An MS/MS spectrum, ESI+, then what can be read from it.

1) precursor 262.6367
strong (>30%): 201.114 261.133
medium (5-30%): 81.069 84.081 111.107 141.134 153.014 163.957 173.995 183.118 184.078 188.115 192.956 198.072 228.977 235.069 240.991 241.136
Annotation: No confident formula. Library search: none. Observed at 463 s.

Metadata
MS platform: maXis
Run type: pooled QC
Title: CalTech murine model autism study
